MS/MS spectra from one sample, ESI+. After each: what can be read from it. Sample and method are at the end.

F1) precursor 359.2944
(81.0717, 38)
(93.0712, 24)
(95.0870, 46)
(105.0713, 12)
(107.0868, 54)
(109.1022, 60)
(119.0857, 18) "C9H11+"
(121.1015, 63) "C9H13+"
(123.1173, 22) "C9H15+"
(133.1011, 29) "C10H13+"
(135.1162, 100) "C10H15+"
(136.1203, 20)
(145.1008, 14) "C11H13+"
(147.1163, 23) "C11H15+"
(149.1325, 79) "C11H17+"
(150.1355, 13)
(151.1126, 18)
(161.1323, 21) "C12H17+"
(163.1121, 11) "C11H15O+"
(163.1485, 52) "C12H19+"
(167.1077, 12)
(173.1316, 17) "C13H17+"
(175.1484, 23) "C13H19+"
(177.1263, 15) "C12H17O+"
(177.1630, 23) "C13H21+"
(181.1234, 25)
(187.1479, 18) "C14H19+"
(189.1626, 22)
(195.1374, 26) "C12H19O2+"
(201.1636, 11) "C15H21+"
(203.1816, 16)
(209.1531, 14) "C13H21O2+"
(249.1837, 27) "C16H25O2+"
(263.1999, 23) "C17H27O2+ loss of C7H12"
(323.2748, 13)
(359.2935, 49) "precursor"
-> [M+H-H2O]+ of C24H40O3; best candidate, uncertain: Lithocholic acid, CC(CCC(=O)O)C1CCC2C3CCC4CC(O)CCC4(C)C3CCC12C. Class: Steroids and steroid derivatives. (p = 0.60). tR 410 s.
Possible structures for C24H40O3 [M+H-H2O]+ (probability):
0.60 Lithocholic acid, CC(CCC(=O)O)C1CCC2C3CCC4CC(O)CCC4(C)C3CCC12C
0.04 CC(CCC(=O)O)C1CCC2C3CCC4CCCC(O)C4(C)C3CCC12C
0.03 7alpha-Hydroxy-5beta-cholan-24-oic Acid, CC(CCC(=O)O)C1CCC2C3C(O)CC4CCCCC4(C)C3CCC12C
0.33 none of these

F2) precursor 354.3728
(60.0477, 2)
(71.0877, 1)
(74.0650, 1)
(85.1012, 1)
(88.0789, 1)
(88.1156, 1)
(95.0849, 2) "C7H11+"
(102.0934, 3)
(109.1019, 2)
(116.1088, 1)
(119.0863, 1)
(123.0423, 2)
(123.0815, 3)
(137.0951, 1)
(149.1313, 2)
(151.0744, 1)
(158.1520, 1)
(163.0726, 1)
(179.1064, 2)
(181.0847, 1)
(193.0806, 2)
(194.0938, 1)
(209.0839, 1)
(223.0934, 3)
(256.2623, 1)
(284.2942, 45) "C18H38NO+ loss of C5H10"
(285.2964, 6)
(286.3002, 2)
(352.3524, 1)
(354.3728, 100) "precursor"
-> Likely amylamine-C18:0, CCCCCCCCCCCCCCCCCC(=O)NCCCCC or a close isomer (C23H47NO, [M+H]+). A better scan would help confirm this. (p = 0.71). tR 572 s.
Possible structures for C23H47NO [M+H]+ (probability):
0.14 amylamine-C18:0, CCCCCCCCCCCCCCCCCC(=O)NCCCCC
0.10 N-(3-methylbutyl)octadecanamide, CCCCCCCCCCCCCCCCCC(=O)NCCC(C)C
0.76 none of these

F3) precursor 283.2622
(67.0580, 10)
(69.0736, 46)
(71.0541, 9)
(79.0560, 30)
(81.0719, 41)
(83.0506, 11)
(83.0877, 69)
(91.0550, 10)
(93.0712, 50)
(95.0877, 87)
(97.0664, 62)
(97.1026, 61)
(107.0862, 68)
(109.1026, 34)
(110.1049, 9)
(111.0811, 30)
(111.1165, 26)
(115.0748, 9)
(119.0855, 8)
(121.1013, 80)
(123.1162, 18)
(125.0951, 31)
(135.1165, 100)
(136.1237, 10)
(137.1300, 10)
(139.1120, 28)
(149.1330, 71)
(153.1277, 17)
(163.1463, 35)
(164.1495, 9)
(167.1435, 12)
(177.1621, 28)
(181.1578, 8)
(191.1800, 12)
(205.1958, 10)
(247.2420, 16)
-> Composition C18H35O2+; not identified further. A better scan would help confirm this. tR 426 s.

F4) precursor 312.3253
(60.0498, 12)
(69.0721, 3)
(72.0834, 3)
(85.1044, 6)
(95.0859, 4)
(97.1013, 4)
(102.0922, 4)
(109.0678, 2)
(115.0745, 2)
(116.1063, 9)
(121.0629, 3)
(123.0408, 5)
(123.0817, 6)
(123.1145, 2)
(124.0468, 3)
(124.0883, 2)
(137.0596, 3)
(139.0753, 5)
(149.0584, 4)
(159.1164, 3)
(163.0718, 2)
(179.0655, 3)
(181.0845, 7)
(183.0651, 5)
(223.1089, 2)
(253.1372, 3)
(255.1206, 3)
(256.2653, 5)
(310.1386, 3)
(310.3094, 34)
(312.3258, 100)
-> C20H42NO+; most likely C20H41NO as [M+H]+. No structure assigned. tR 538 s.

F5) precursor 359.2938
(81.0721, 31)
(83.0878, 12)
(91.0559, 13)
(93.0725, 15)
(95.0872, 37)
(105.0694, 14) "C8H9+"
(107.0863, 49) "C8H11+"
(109.1017, 41) "C8H13+"
(119.0864, 14) "C9H11+"
(121.1017, 68) "C9H13+"
(123.0805, 19) "C8H11O+"
(123.1170, 18) "C9H15+"
(133.1008, 39) "C10H13+"
(135.1175, 100) "C10H15+"
(136.1188, 11)
(145.1001, 13) "C11H13+"
(147.1164, 38) "C11H15+"
(149.1323, 83) "C11H17+"
(151.1111, 26) "C10H15O+"
(153.0928, 13)
(159.1149, 14)
(161.1338, 17)
(163.1133, 14)
(163.1478, 48) "C12H19+"
(175.1485, 16) "C13H19+"
(177.1257, 15)
(177.1617, 28)
(189.1633, 25) "C14H21+"
(195.1379, 31) "C12H19O2+"
(201.1625, 14)
(203.1782, 15)
(209.1522, 17)
(235.1678, 14)
(249.1810, 16)
(263.2045, 14)
(359.2957, 45) "precursor"
-> [M+H-H2O]+ of C24H40O3; best candidate, uncertain: Lithocholic acid, CC(CCC(=O)O)C1CCC2C3CCC4CC(O)CCC4(C)C3CCC12C. Class: Steroids and steroid derivatives. (p = 0.59). tR 408 s.
Possible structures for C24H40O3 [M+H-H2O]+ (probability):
0.59 Lithocholic acid, CC(CCC(=O)O)C1CCC2C3CCC4CC(O)CCC4(C)C3CCC12C
0.04 CC(CCC(=O)O)C1CCC2C3CCC4CCCC(O)C4(C)C3CCC12C
0.03 7alpha-Hydroxy-5beta-cholan-24-oic Acid, CC(CCC(=O)O)C1CCC2C3C(O)CC4CCCCC4(C)C3CCC12C
0.34 none of these

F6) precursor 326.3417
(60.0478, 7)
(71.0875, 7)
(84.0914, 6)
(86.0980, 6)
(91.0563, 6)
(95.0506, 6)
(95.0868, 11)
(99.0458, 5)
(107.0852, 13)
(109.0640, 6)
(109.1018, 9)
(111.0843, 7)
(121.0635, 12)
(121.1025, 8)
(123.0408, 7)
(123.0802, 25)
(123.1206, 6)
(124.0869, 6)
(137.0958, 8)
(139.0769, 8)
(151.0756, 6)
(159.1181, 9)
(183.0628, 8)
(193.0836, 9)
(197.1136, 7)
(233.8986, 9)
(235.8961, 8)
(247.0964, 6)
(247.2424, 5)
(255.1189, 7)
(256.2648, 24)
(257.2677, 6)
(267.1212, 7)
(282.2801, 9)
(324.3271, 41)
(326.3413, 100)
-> Tentative composition C21H44NO+. A better scan would help confirm this. tR 562 s.

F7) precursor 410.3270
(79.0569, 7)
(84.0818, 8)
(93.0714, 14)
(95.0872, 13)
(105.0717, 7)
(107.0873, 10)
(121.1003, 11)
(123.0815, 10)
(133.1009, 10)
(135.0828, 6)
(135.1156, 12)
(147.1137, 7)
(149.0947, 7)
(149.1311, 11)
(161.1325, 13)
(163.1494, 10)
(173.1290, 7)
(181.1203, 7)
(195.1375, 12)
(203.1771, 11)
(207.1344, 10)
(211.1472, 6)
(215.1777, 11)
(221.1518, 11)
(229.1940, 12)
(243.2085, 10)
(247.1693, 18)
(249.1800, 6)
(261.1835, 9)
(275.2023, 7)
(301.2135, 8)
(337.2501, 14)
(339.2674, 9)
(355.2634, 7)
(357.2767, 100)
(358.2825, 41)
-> Composition C24H44NO4+; not identified further. A better scan would help confirm this. tR 369 s.

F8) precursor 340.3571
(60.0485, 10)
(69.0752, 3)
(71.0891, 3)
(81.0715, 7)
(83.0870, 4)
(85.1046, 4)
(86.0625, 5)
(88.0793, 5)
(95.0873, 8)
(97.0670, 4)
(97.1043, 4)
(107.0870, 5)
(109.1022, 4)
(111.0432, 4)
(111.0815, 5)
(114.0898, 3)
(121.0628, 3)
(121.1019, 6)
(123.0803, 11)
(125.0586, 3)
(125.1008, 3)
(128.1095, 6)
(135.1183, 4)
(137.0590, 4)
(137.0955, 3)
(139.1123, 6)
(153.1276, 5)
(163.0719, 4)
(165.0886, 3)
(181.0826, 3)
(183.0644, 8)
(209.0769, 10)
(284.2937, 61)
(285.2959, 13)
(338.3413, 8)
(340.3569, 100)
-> C22H46NO+; most likely C22H45NO as [M+H]+. No structure assigned. tR 559 s.

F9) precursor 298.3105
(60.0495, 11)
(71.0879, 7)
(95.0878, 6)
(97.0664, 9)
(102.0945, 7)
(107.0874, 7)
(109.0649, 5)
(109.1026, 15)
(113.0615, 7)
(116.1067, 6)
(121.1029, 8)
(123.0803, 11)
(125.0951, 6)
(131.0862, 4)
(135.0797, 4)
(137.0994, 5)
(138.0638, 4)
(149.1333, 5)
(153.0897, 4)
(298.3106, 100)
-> Tentative composition C19H40NO+. A better scan would help confirm this. tR 584 s.

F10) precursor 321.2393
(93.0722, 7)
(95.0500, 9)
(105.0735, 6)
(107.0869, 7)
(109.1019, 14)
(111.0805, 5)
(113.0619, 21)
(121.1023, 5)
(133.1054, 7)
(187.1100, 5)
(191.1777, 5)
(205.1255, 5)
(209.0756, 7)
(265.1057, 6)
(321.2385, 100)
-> Composition C18H34NaO3+; not identified further. Another ion of the same compound would help confirm this. tR 438 s.

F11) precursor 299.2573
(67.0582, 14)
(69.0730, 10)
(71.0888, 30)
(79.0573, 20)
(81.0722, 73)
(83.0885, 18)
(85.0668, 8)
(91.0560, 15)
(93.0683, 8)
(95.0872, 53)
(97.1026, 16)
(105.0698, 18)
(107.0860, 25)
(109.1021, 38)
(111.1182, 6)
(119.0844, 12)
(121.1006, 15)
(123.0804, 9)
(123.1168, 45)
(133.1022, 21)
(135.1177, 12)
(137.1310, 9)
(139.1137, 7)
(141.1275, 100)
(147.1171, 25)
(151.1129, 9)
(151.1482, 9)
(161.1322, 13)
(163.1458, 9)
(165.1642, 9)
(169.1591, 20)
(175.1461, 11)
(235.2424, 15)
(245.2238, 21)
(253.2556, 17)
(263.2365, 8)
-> Precursor loses CH2O2 + H2O to 235.2424. Low-mass fragments fit 169.1591 C11H21O+, 165.1642 C12H21+, 151.1482 C11H19+, 141.1275 C9H17O+, 123.1168 C9H15+. tR 438 s.

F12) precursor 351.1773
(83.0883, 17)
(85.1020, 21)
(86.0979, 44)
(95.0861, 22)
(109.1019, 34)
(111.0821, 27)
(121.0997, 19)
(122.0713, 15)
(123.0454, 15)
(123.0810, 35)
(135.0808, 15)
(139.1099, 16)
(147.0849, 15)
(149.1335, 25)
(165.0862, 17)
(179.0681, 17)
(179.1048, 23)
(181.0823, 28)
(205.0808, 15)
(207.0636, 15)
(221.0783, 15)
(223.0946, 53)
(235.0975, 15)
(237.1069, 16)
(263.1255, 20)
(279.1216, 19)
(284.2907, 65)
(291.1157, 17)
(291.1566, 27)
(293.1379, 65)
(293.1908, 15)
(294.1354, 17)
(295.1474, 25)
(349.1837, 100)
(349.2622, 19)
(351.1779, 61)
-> Precursor loses C2H4O2 to 291.1566. Low-mass fragments fit 135.0808 C9H11O+, 123.0810 C8H11O+, 122.0713 C6H8N3+, 95.0861 C7H11+. tR 596 s.

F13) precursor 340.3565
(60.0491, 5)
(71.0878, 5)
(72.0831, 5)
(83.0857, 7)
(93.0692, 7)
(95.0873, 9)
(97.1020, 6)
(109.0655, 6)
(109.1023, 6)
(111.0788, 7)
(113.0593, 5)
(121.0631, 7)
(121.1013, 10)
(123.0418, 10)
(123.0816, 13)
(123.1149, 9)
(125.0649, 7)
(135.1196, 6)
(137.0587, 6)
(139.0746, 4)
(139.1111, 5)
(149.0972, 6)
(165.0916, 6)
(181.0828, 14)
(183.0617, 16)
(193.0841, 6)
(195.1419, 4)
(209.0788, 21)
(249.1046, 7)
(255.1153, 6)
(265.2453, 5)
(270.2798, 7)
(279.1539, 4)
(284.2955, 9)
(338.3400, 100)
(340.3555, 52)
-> Tentative composition C22H46NO+. A better scan would help confirm this. tR 594 s.

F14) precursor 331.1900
(95.0855, 5) "C7H11+"
(97.0654, 5) "C6H9O+"
(105.0340, 8) "C7H5O+"
(123.0795, 5) "C8H11O+"
(141.0761, 4)
(149.0604, 58) "C9H9O2+"
(157.0164, 5)
(157.0682, 7)
(165.0875, 11)
(169.1005, 12) "C13H13+"
(173.0601, 17) "C11H9O2+"
(183.0792, 5)
(185.0982, 6)
(191.1046, 25)
(197.0977, 15)
(197.1341, 6)
(201.0899, 10) "C13H13O2+"
(203.1086, 11)
(205.1199, 12)
(207.1040, 5)
(211.1091, 5)
(215.0686, 5)
(215.1055, 100) "C14H15O2+"
(216.1101, 19)
(217.1196, 18)
(225.1257, 28)
(229.1207, 19)
(230.1269, 7)
(242.1304, 18) "C16H18O2+•"
(243.1384, 22) "C16H19O2+ loss of C4H8O2"
(245.1510, 6)
(267.1742, 50) "C19H23O+ loss of CH2O2 + H2O"
(268.1772, 7)
(271.1684, 5) "C18H23O2+ loss of C2H4O2"
(285.1853, 62) "C19H25O2+ loss of CH2O2"
(286.1870, 7)
-> Tentatively Carnosol, CC(C)c1cc2c(c(O)c1O)C13CCCC(C)(C)C1CC2OC3=O or a related isomer (C20H26O4, [M+H]+). Class: Prenol lipids. (p = 0.57). tR 367 s.
Possible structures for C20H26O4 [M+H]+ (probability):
0.35 Carnosol, CC(C)c1cc2c(c(O)c1O)C13CCCC(C)(C)C1CC2OC3=O
0.07 CC(C)c1cc(O)c2c(c1O)C1CC3C(C)(C)CCCC23C(=O)O1
0.06 CC(C)c1cc2c(c(O)c1O)C1C3CCC(C)(C)C1CC2OC3=O
0.05 CC(C)c1cc2c(c(O)c1O)C13CCCC(C)(COC1=O)C3CC2
0.04 CC(C)C1=CC(=O)C2=C(CCC3C(C)(C)CCCC23C(=O)O)C1=O
0.43 none of these

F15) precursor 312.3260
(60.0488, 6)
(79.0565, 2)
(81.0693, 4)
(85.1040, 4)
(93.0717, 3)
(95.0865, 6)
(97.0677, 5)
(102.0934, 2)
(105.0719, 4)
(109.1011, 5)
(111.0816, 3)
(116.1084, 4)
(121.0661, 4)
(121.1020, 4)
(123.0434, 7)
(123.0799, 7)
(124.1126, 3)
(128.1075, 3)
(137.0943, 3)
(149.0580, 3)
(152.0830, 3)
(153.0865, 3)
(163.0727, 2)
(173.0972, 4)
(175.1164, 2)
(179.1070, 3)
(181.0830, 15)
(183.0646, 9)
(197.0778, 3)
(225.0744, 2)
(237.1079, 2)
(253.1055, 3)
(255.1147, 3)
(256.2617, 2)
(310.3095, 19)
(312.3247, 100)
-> Tentative composition C20H42NO+. A better scan would help confirm this. tR 569 s.

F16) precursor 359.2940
(81.0723, 35)
(93.0716, 26)
(95.0870, 62)
(107.0860, 52) "C8H11+"
(109.1020, 62) "C8H13+"
(119.0861, 15) "C9H11+"
(121.1015, 71) "C9H13+"
(123.1169, 18) "C9H15+"
(133.1012, 28) "C10H13+"
(135.1172, 100) "C10H15+"
(136.1204, 12)
(145.1003, 10) "C11H13+"
(147.1170, 24) "C11H15+"
(149.0973, 9)
(149.1322, 73) "C11H17+"
(150.1352, 10)
(151.1120, 17) "C10H15O+"
(153.0904, 10) "C9H13O2+"
(159.1174, 9) "C12H15+"
(161.1318, 22) "C12H17+"
(163.1108, 10) "C11H15O+"
(163.1480, 43) "C12H19+"
(167.1067, 10) "C10H15O2+"
(173.1327, 9) "C13H17+"
(175.1488, 14) "C13H19+"
(177.1264, 16) "C12H17O+"
(177.1636, 19) "C13H21+"
(181.1225, 11) "C11H17O2+"
(187.1477, 13) "C14H19+"
(189.1636, 17) "C14H21+"
(195.1374, 25) "C12H19O2+"
(203.1783, 13) "C15H23+"
(217.1947, 11) "C16H25+"
(249.1846, 15) "C16H25O2+"
(263.2004, 11) "C17H27O2+ loss of C7H12"
(359.2936, 30) "precursor"
-> [M+H-H2O]+ of C24H40O3; best candidate, uncertain: Lithocholic acid, CC(CCC(=O)O)C1CCC2C3CCC4CC(O)CCC4(C)C3CCC12C. Class: Steroids and steroid derivatives. (p = 0.60). tR 417 s.
Possible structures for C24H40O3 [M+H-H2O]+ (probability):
0.60 Lithocholic acid, CC(CCC(=O)O)C1CCC2C3CCC4CC(O)CCC4(C)C3CCC12C
0.04 CC(CCC(=O)O)C1CCC2C3CCC4CCCC(O)C4(C)C3CCC12C
0.03 7alpha-Hydroxy-5beta-cholan-24-oic Acid, CC(CCC(=O)O)C1CCC2C3C(O)CC4CCCCC4(C)C3CCC12C
0.33 none of these

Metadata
Sample origin: Homo sapiens
Mass spectrometer: maXis
Preparation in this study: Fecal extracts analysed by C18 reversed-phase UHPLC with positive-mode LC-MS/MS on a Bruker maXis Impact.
Sample metadata: time: baseline; method: C18 RP-UHPLC, positive mode, Bruker maXis Impact; material: feces; treatment: baseline before ketone supplementation
Project: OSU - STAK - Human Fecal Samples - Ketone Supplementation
